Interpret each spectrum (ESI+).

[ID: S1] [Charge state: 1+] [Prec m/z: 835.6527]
835.653 / 0.699 [C47H93N2NaO6P+ (precursor)] | 776.582 / 0.510 [C44H84NNaO6P+ (C3H9N lost)] | 653.590 / 0.432 |
652.591 / 0.502 | 651.579 / 0.313 | 466.286 / 0.251 |
185.074 / 0.193 | 184.071 / 1.000 | 146.979 / 0.413 |
57.070 / 0.182 [C4H9+]
Call: Best ion formula, uncertain: C47H93N2NaO6P+. This ion alone may not settle the call. Retention 915 s. Energy setting: 20.

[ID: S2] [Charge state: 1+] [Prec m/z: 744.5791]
744.577 / 0.311 | 742.564 / 0.125 | 185.073 / 0.085 |
184.103 / 0.109 | 184.071 / 1.000 [C5H15NO4P+] | 144.064 / 0.076 [C6H10NO3+] |
138.137 / 0.076 | 124.998 / 0.315 [C2H6O4P+] | 104.104 / 0.096 |
55.052 / 0.096
Call: Best ion formula, uncertain: C42H83NO7P+. Likely class: Glycerophospholipids. Retention 915 s. Energy setting: 20.

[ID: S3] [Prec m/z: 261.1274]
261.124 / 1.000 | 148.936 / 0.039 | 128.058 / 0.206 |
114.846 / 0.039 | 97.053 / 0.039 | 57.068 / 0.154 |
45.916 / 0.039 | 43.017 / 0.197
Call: Fragments with one fitting formula: 57.068 C4H9+, 43.017 C2H3O+. Retention 915 s. Energy setting: 20.

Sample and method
Source: Homo sapiens
MS platform: Bruker TIMS tof MS
Material: urine
Extract: untreated raw urine
Sample metadata: factor: Metabolite peak Area; chromatography: Reversed phase; Bruker Intensity Solo 1.8 C18-2 (2.1 × 100 mm 1.8 μm 90 Å); sample source: Urine
Dataset: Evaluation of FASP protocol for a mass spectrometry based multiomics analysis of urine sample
